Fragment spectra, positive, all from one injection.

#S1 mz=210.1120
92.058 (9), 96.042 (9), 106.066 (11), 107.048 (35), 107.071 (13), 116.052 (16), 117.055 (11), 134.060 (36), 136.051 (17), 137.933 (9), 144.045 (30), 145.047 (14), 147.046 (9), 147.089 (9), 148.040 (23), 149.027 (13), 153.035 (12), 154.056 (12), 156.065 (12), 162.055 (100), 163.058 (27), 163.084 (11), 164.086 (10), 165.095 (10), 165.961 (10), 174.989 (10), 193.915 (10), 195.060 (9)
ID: Ion C11H16NO3+, likely [M+H]+ of C11H15NO3; structure open. Estimated probability 0.75. Observed at 116 s.
Peak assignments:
  162.055: C9H8NO2+ loss of C2H8O
  156.065: C7H10NO3+ loss of C4H6
  144.045: C9H6NO+ loss of C2H10O2
  134.060: C8H8NO+ loss of C3H8O2
  117.055: C5H9O3+ loss of C6H7N
  107.071: C4H11O3+
  107.048: C7H7O+
  106.066: C7H8N+

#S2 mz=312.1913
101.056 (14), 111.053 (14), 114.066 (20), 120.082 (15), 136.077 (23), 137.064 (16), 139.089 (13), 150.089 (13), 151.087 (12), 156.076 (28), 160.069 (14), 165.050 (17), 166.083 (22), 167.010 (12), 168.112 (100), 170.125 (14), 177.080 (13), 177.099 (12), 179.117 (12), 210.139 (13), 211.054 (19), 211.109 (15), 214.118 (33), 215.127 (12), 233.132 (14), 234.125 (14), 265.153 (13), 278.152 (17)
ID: Ion C15H26N3O4+, likely [M+H]+ of C15H25N3O4; structure open. A better scan would help confirm this. Estimated probability 0.77. Observed at 157 s.
Peak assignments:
  265.153: C14H21N2O3+ loss of CH5NO
  215.127: C11H19O4+ loss of C4H7N3
  214.118: C9H16N3O3+ loss of C6H10O
  211.109: C10H15N2O3+
  179.117: C10H15N2O+
  168.112: C8H14N3O+
  166.083: C4H12N3O4+
  156.076: C6H10N3O2+
  151.087: C8H11N2O+
  136.077: C8H10NO+
  114.066: C4H8N3O+

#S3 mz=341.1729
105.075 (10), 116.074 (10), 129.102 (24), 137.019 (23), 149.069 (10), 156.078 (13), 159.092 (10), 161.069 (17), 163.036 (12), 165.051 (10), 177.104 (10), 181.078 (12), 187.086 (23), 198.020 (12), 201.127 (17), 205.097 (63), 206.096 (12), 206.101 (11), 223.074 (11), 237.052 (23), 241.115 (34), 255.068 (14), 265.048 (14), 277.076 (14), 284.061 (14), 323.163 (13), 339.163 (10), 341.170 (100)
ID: Tentative composition C16H25N2O6+. A better scan would help confirm this. Observed at 171 s.

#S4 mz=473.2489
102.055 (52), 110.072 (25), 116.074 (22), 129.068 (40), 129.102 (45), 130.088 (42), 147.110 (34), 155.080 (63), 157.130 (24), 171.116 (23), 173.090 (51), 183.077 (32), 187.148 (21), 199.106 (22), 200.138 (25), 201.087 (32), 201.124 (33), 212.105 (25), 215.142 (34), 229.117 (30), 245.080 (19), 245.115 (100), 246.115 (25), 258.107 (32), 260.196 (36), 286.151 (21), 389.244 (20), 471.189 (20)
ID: Low-mass fragments fit 102.055 C4H8NO2+. Observed at 175 s.

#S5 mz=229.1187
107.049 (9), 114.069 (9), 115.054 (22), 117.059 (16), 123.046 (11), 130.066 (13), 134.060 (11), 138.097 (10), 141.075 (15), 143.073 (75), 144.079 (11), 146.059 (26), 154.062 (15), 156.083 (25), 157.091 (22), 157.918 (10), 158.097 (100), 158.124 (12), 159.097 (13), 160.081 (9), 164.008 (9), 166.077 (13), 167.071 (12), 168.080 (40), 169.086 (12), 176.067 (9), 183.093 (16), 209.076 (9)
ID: No annotation. Observed at 181 s.

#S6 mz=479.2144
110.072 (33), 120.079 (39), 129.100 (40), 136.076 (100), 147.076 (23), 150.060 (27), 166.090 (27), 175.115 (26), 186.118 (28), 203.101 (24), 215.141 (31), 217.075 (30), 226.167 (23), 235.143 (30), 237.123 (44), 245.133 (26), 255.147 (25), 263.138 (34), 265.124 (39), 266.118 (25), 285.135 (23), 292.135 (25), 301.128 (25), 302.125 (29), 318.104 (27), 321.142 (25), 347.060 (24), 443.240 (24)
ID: Precursor loses HCl to 443.240. Low-mass fragments fit 136.076 C8H10NO+. Often a marker: 136.076 (tyrosine immonium); isomers are possible. Observed at 181 s.

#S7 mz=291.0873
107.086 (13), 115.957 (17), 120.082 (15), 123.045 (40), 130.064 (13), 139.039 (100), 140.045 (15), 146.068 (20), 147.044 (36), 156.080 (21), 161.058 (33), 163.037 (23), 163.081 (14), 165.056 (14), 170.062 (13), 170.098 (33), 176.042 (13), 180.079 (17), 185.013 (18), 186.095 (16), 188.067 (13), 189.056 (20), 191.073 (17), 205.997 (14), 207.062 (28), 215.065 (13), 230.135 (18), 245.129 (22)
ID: Low-mass fragments fit 156.080 C11H10N+, 123.045 C7H7O2+, 120.082 C8H10N+, 107.086 C8H11+. Often a marker: 120.082 (phenylalanine immonium); isomers are possible. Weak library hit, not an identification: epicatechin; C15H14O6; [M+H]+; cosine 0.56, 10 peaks. Observed at 193 s.

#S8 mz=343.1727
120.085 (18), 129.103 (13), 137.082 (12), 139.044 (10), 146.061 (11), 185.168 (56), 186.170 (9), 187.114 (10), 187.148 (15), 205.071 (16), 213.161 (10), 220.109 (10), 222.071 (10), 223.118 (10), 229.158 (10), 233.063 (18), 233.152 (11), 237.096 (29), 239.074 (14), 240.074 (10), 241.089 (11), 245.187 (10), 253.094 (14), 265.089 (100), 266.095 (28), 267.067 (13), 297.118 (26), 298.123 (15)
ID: Low-mass fragments fit 129.103 C6H13N2O+. Observed at 213 s.

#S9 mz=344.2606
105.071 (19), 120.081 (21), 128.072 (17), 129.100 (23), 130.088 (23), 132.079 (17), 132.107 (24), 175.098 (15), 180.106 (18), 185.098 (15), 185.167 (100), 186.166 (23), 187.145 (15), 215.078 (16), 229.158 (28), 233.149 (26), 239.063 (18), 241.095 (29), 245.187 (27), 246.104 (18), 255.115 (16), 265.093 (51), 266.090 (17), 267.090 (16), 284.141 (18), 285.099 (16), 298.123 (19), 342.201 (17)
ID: Low-mass fragments fit 120.081 C8H10N+, 105.071 C8H9+. Often a marker: 120.081 (phenylalanine immonium); isomers are possible. Observed at 215 s.

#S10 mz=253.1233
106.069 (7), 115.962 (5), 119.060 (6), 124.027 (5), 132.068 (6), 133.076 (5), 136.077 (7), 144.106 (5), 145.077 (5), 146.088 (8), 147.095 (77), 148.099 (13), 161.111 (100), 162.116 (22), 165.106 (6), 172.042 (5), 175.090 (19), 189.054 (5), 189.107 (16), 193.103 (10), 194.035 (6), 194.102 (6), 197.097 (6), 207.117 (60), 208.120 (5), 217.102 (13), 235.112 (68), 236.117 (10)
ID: Precursor loses H2O to 235.112, 2 H2O to 217.102, CH2O2 to 207.117, CH2O2 + H2O to 189.107. Observed at 222 s.

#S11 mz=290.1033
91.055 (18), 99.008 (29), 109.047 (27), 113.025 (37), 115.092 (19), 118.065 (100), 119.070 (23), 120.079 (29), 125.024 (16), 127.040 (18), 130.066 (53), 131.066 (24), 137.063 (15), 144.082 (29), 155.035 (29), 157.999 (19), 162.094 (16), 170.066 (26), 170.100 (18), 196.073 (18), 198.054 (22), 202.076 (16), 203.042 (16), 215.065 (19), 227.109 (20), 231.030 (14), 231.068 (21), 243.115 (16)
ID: Precursor loses C3H9N to 231.030. Low-mass fragments fit 130.066 C9H8N+, 125.024 C6H5O3+, 118.065 C8H8N+, 99.008 C4H3O3+, 91.055 C7H7+. Often a marker: 130.066 (indole methylene), 91.055 (benzyl or tropylium); isomers are possible. Observed at 234 s.

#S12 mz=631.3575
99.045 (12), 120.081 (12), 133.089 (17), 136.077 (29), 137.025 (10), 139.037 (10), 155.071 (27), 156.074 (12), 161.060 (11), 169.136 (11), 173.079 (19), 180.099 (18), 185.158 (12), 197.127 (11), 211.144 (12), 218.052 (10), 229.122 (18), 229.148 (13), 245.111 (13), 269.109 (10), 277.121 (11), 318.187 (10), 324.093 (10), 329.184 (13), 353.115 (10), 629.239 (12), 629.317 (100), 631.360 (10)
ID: Low-mass fragments fit 120.081 C8H10N+, 99.045 C5H7O2+. Observed at 243 s.

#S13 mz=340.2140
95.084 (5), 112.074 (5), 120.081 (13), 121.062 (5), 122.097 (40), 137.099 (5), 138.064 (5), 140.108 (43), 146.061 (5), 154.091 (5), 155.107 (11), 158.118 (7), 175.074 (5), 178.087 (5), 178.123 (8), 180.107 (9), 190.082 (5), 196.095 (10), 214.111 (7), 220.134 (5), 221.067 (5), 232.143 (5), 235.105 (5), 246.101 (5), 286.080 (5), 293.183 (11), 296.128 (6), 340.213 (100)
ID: Low-mass fragments fit 158.118 C8H16NO2+, 140.108 C8H14NO+, 122.097 C8H12N+, 120.081 C8H10N+. Often a marker: 120.081 (phenylalanine immonium); isomers are possible. Observed at 245 s.

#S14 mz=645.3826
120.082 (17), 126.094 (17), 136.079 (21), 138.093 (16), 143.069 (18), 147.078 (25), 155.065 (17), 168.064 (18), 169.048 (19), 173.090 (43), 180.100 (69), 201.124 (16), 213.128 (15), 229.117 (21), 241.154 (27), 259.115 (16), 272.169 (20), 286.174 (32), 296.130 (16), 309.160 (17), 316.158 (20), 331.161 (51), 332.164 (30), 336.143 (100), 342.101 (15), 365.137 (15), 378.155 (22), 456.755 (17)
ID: Low-mass fragments fit 120.082 C8H10N+. Often a marker: 120.082 (phenylalanine immonium); isomers are possible. Observed at 268 s.

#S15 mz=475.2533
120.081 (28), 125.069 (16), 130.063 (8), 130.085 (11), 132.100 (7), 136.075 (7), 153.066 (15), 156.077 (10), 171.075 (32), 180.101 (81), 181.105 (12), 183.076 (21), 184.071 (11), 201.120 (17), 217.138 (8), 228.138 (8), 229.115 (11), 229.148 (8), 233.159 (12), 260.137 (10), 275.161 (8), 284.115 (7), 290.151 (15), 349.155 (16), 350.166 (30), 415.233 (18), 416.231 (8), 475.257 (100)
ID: Precursor loses C2H4O2 to 415.233. Low-mass fragments fit 120.081 C8H10N+. Often a marker: 120.081 (phenylalanine immonium); isomers are possible. Observed at 268 s.

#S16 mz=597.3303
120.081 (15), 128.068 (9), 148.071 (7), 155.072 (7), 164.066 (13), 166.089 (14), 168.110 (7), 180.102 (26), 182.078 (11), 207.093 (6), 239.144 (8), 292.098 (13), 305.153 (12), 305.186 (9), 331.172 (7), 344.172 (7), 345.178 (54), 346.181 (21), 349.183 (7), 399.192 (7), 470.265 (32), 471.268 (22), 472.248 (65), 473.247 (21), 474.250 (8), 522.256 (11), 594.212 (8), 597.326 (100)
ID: Low-mass fragments fit 120.081 C8H10N+. Often a marker: 120.081 (phenylalanine immonium); isomers are possible. Observed at 280 s.

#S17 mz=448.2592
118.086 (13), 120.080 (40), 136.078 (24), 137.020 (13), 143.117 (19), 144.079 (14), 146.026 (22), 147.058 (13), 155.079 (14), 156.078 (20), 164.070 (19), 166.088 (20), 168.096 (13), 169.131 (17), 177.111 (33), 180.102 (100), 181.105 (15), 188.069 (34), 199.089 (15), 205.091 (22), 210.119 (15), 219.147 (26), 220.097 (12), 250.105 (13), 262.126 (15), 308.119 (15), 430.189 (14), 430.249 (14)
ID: Precursor loses H2O to 430.249. Low-mass fragments fit 120.080 C8H10N+, 118.086 C5H12NO2+. Often a marker: 120.080 (phenylalanine immonium); isomers are possible. Observed at 281 s.

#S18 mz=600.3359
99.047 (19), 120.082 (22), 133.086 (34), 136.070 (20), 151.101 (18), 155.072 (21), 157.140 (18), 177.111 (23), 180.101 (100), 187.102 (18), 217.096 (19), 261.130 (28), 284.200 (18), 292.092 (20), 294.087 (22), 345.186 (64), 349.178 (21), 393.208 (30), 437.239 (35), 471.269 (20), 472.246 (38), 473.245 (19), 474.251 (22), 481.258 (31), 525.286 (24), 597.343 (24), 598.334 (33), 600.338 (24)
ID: Low-mass fragments fit 120.082 C8H10N+. Often a marker: 120.082 (phenylalanine immonium); isomers are possible. Observed at 288 s.

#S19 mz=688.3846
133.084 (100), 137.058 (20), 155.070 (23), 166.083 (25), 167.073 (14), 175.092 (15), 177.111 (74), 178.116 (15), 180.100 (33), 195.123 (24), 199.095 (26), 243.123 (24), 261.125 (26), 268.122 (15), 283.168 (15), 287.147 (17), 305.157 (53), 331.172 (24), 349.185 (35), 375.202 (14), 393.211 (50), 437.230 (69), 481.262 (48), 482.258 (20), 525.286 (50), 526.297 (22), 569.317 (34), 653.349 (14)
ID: Precursor loses H2O + NH3 to 653.349. Ranked ion formulas (unconfirmed): C41H54NO8+ 0.10. Observed at 300 s.

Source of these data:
The study covers: Homo sapiens, Rattus norvegicus
Instrument: maXis
Preparation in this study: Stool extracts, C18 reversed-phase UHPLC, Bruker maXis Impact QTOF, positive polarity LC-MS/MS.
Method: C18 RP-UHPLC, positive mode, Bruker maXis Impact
Material: stool
Project: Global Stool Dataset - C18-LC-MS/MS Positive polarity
